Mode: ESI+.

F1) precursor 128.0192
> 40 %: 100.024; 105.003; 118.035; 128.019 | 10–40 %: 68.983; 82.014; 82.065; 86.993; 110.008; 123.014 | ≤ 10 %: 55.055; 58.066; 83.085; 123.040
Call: Reads as magnesium adduct ion (MgC3H6NO3+). RT = 154 s

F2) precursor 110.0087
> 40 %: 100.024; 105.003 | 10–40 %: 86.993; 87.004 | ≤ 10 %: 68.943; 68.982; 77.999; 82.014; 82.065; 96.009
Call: Reads as magnesium adduct ion (MgC3H4NO2+). RT = 152 s

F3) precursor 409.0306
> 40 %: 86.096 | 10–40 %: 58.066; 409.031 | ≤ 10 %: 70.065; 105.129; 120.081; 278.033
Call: Ranked ion formulas (unconfirmed): C11H15N4O9P2+ (score 0.74, explains 93%). Top candidate: [M+H]+ of C11H14N4O9P2. Under C11H15N4O9P2+: main product ions: 86.096 C5H12N+, 58.066 C3H8N+. RT = 143 s

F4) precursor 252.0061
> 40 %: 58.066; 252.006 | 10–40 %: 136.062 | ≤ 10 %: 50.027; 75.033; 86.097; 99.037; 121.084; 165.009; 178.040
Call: Unassigned. RT = 139 s

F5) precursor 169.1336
> 40 %: 58.066 [C3H8N+]; 72.081 [C4H10N+ (loss of C5H7NO)]; 81.070 [C6H9+ (loss of C3H8N2O)]; 123.117 | 10–40 %: 142.123 [C8H16NO+ (loss of HCN)]; 146.030 | ≤ 10 %: 57.070 [C4H9+]; 67.055 [C5H7+]; 69.070 [C5H9+]; 109.065 [C7H9O+ (loss of C2H8N2)]; 109.101 [C8H13+ (loss of CH4N2O)]; 128.019; 151.039; 151.112
Call: Likely formula C9H16N2O ([M+H]+, ion C9H17N2O+). RT = 161 s

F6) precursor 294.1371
> 40 %: 123.117 [C9H15+]; 126.022 [C2H8NO3S+]; 151.112 [C10H15O+] | 10–40 %: 67.054 [C5H7+]; 69.070 [C5H9+]; 81.070 [C6H9+]; 83.049 [C5H7O+]; 91.054 [C7H7+]; 95.049 [C6H7O+]; 105.070 [C8H9+]; 107.086 [C8H11+]; 109.101 [C8H13+]; 133.101 [C10H13+]; 276.127 [C12H22NO4S+ (loss of H2O)]
Call: Tentatively the lipid FA 10:1;O amide of taurine (C12H23NO5S, [M+H]+). RT = 154 s

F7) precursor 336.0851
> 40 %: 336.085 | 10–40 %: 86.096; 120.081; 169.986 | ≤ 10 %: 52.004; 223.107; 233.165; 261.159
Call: By mass alone: 120.081 C8H10N+, 86.096 C5H12N+. RT = 137 s

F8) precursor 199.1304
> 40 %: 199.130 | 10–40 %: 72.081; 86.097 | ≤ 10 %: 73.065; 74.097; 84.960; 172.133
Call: By mass alone: 74.097 C4H12N+. RT = 164 s

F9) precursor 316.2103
> 40 %: 102.091 [C5H12NO+]; 216.123 [C10H18NO4+]; 316.213 [C16H30NO5+ (precursor)] | 10–40 %: 72.081 [C4H10N+]; 86.096 [C5H12N+]; 123.117 [C9H15+]; 159.065 [C7H11O4+]; 176.092 [C7H14NO4+]; 199.180 | ≤ 10 %: 116.070 [C5H10NO2+]; 171.148; 173.128; 188.070; 208.122
Call: Best ion formula, uncertain: C16H30NO5+. A better scan would help confirm this. RT = 120 s

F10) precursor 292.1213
> 40 %: 107.085 [C8H11+]; 131.085 [C10H11+]; 149.096 [C10H13O+] | 10–40 %: 79.054 [C6H7+]; 81.070 [C6H9+]; 93.070 [C7H9+]; 105.070 [C8H9+]; 109.065 [C7H9O+]; 121.101 [C9H13+]; 126.022 [C2H8NO3S+]; 139.112 [C9H15O+]; 167.106 [C10H15O2+]; 185.117 [C10H17O3+]; 292.121 [C12H22NO5S+ (precursor)]
Call: Tentatively the lipid FA 10:2;O amide of taurine (C12H21NO5S, [M+H]+). RT = 136 s

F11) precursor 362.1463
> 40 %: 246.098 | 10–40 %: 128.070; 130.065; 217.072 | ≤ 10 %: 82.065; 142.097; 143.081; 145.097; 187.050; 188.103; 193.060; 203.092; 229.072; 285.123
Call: By mass alone: 145.097 C6H13N2O2+, 130.065 C9H8N+, 128.070 C6H10NO2+. Ranked ion formulas (unconfirmed): C16H20N5O5+ (score 0.10, explains 91%). RT = 134 s

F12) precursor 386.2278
> 40 %: 112.112 [C7H14N+]; 225.196 [C13H25N2O+] | 10–40 %: 86.096 [C5H12N+]; 253.192 | ≤ 10 %: 75.008 [C2H3O3+]; 146.098; 154.156; 226.200; 255.793; 330.002
Call: Best ion formula, uncertain: C18H32N3O6+. RT = 173 s

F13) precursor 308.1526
> 40 %: 69.034 [C4H5O+]; 81.070 [C6H9+]; 95.085 [C7H11+]; 123.117 [C9H15+]; 137.132 [C10H17+] | 10–40 %: 67.055 [C5H7+]; 87.044 [C4H7O2+]; 107.085 [C8H11+]; 109.101 [C8H13+]; 121.101 [C9H13+]; 126.022 [C2H8NO3S+]; 147.117 [C11H15+]; 165.127 [C11H17O+]; 290.141 [C13H24NO4S+ (loss of H2O)]
Call: Tentatively the lipid FA 11:1;O amide of taurine (C13H25NO5S, [M+H]+). RT = 171 s

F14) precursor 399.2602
> 40 %: 86.096 [C5H12N+]; 116.071 [C5H10NO2+] | 10–40 %: 70.065 [C4H8N+]; 72.081 [C4H10N+]; 143.118 [C7H15N2O+]; 157.134 [C8H17N2O+]; 171.113 [C8H15N2O2+]; 185.128 [C9H17N2O2+]; 229.155 [C11H21N2O3+]; 284.196 [C14H26N3O3+] | ≤ 10 %: 112.112 [C7H14N+]; 215.268; 232.043; 357.354
Call: [M+H]+ of C19H34N4O5; a weak lead is Ile-Gly-Leu-Pro, CCC(C)C(N)C(=O)NCC(=O)NC(CC(C)C)C(=O)N1CCCC1C(=O)O or something close to it. RT = 159 s

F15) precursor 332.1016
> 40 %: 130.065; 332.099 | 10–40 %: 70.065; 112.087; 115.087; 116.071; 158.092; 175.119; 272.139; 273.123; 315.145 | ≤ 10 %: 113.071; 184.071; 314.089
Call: By mass alone: 158.092 C6H12N3O2+, 130.065 C9H8N+, 116.071 C5H10NO2+, 115.087 C5H11N2O+, 113.071 C5H9N2O+, 112.087 C5H10N3+, 70.065 C4H8N+. Ranked ion formulas (unconfirmed): C11H18N5O5S+ (score 0.12, explains 79%). RT = 146 s

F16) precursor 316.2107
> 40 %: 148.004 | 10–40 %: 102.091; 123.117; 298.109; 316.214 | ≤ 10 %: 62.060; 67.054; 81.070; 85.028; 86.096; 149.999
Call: By mass alone: 123.117 C9H15+, 102.091 C5H12NO+, 86.096 C5H12N+, 81.070 C6H9+. RT = 147 s

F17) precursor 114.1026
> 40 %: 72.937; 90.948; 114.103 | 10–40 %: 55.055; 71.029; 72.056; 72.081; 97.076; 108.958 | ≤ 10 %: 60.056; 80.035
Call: Best ion formula, uncertain: C5H12N3+. Much of the strong signal is not assigned to this ion. RT = 169 s

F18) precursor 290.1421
> 40 %: 69.034 [C4H5O+]; 81.070 [C6H9+]; 95.085 [C7H11+] | 10–40 %: 67.055 [C5H7+]; 93.070 [C7H9+]; 105.070 [C8H9+]; 109.101 [C8H13+]; 121.101 [C9H13+]; 123.117 [C9H15+]; 126.022 [C2H8NO3S+]; 137.132 [C10H17+]; 147.117 [C11H15+]; 165.127 [C11H17O+]; 290.141 [C13H24NO4S+ (precursor)]
Call: Likely formula C13H23NO4S ([M+H]+, ion C13H24NO4S+). RT = 171 s

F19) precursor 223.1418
> 40 %: 223.141 [C10H20N2NaO2+ (precursor)] | 10–40 %: 98.060 [C5H8NO+]; 138.091 [C8H12NO+ (loss of C2H8NNaO)] | ≤ 10 %: 73.065 [C4H9O+]; 89.060; 117.090 [C6H13O2+]; 141.876
Call: Likely formula C10H20N2O2 ([M+Na]+, ion C10H20N2NaO2+). This ion alone may not settle the call. RT = 139 s

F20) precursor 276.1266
> 40 %: 67.055 [C5H7+]; 69.070 [C5H9+]; 81.070 [C6H9+]; 95.049 [C6H7O+]; 126.022 [C2H8NO3S+]; 151.112 [C10H15O+]; 276.127 [C12H22NO4S+ (precursor)] | 10–40 %: 69.034 [C4H5O+]; 83.049 [C5H7O+]; 93.070 [C7H9+]; 105.070 [C8H9+]; 109.101 [C8H13+]; 123.117 [C9H15+]; 133.101 [C10H13+]
Call: Tentatively the lipid FA 10:2 amide of taurine (C12H21NO4S, [M+H]+). RT = 147 s

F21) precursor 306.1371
> 40 %: 95.085 [C7H11+]; 145.101 [C11H13+]; 163.112 [C11H15O+] | 10–40 %: 81.070 [C6H9+]; 93.070 [C7H9+]; 107.086 [C8H11+]; 121.101 [C9H13+]; 126.022 [C2H8NO3S+]; 135.117 [C10H15+]; 181.122 [C11H17O2+]; 199.133 [C11H19O3+] | ≤ 10 %: 105.070 [C8H9+]; 139.112 [C9H15O+]; 306.137 [C13H24NO5S+ (precursor)]
Call: Tentatively the lipid FA 11:2;O amide of taurine (C13H23NO5S, [M+H]+). RT = 167 s

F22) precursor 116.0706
> 40 %: 70.065 [C4H8N+ (loss of CH2O2)] | 10–40 %: 74.938; 116.071 [C5H10NO2+ (precursor)] | ≤ 10 %: 56.965; 72.028; 74.097; 92.948
Call: [M+H]+ of C5H9NO2; best candidate, uncertain: Proline, O=C(O)C1CCCN1. Class: Carboxylic acids and derivatives. RT = 152 s.
Candidates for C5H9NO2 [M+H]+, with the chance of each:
- Proline, O=C(O)C1CCCN1 (52%)
- 2-(prop-1-enylamino)acetic acid, CC=CNCC(=O)O (3%)
- other (45%)

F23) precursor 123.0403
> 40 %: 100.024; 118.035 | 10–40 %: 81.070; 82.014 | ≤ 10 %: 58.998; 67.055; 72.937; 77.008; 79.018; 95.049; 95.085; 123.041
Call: Reads as magnesium adduct ion (MgC4H7N2O+). RT = 154 s

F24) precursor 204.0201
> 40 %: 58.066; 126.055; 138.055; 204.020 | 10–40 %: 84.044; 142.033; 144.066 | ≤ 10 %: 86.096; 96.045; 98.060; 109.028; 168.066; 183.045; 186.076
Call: By mass alone: 126.055 C6H8NO2+. RT = 129 s

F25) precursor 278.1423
> 40 %: 69.070 [C5H9+]; 126.022 [C2H8NO3S+]; 278.143 [C12H24NO4S+ (precursor)] | 10–40 %: 57.070 [C4H9+]; 83.086 [C6H11+]; 125.132 [C9H17+] | ≤ 10 %: 55.055; 67.055 [C5H7+]; 71.086; 153.127 [C10H17O+]
Call: Likely formula C12H23NO4S ([M+H]+, ion C12H24NO4S+). RT = 152 s

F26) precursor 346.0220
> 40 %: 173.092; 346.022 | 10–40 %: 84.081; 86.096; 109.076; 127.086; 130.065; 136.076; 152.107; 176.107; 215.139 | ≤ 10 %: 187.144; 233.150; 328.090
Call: By mass alone: 136.076 C8H10NO+, 130.065 C9H8N+, 127.086 C6H11N2O+, 109.076 C6H9N2+, 86.096 C5H12N+, 84.081 C5H10N+. RT = 170 s

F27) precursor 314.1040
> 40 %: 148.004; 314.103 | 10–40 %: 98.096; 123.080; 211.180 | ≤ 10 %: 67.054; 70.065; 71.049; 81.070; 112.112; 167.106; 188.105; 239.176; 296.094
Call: By mass alone: 123.080 C8H11O+, 112.112 C7H14N+, 98.096 C6H12N+, 81.070 C6H9+, 71.049 C4H7O+. RT = 147 s

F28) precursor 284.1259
> 40 %: 98.984 [H4O4P+]; 102.055 [C4H8NO2+] | 10–40 %: 56.050 [C3H6N+]; 74.060 [C3H8NO+] | ≤ 10 %: 70.066; 74.024 [C2H4NO2+]; 84.044; 86.096 [C5H12N+]; 109.988; 155.028; 183.079; 284.126 [C10H23NO6P+ (precursor)]
Call: Likely formula C10H22NO6P ([M+H]+, ion C10H23NO6P+). RT = 138 s.
Candidates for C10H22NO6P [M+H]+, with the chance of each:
- CCCCCCOP(=O)(O)OCCC(N)C(=O)O (in silico) (15%)
- other (85%)

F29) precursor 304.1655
> 40 %: 72.081 [C4H10N+]; 159.092 [C10H11N2+]; 287.139 [C16H19N2O3+ (loss of NH3)] | 10–40 %: 116.071 [C5H10NO2+]; 130.065 [C9H8N+]; 132.081 [C9H10N+]; 144.080 [C10H10N+]; 170.060 [C11H8NO+]; 188.071 [C11H10NO2+]; 205.097 [C11H13N2O2+ (loss of C5H9NO)] | ≤ 10 %: 86.097 [C5H12N+]; 202.845; 236.893; 259.144 [C15H19N2O2+ (loss of CH3NO)]
Call: [M+H]+ of C16H21N3O3; probably tryptophylvaline, CC(C)C(NC(=O)C(N)Cc1c[nH]c2ccccc12)C(=O)O or a near isomer. Class: Carboxylic acids and derivatives. RT = 145 s.
Candidates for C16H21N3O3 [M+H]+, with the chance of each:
- tryptophylvaline, CC(C)C(NC(=O)C(N)Cc1c[nH]c2ccccc12)C(=O)O (74%)
- other (26%)

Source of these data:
Source given for the study: environmental samples
MS platform: Q Exactive
Preparation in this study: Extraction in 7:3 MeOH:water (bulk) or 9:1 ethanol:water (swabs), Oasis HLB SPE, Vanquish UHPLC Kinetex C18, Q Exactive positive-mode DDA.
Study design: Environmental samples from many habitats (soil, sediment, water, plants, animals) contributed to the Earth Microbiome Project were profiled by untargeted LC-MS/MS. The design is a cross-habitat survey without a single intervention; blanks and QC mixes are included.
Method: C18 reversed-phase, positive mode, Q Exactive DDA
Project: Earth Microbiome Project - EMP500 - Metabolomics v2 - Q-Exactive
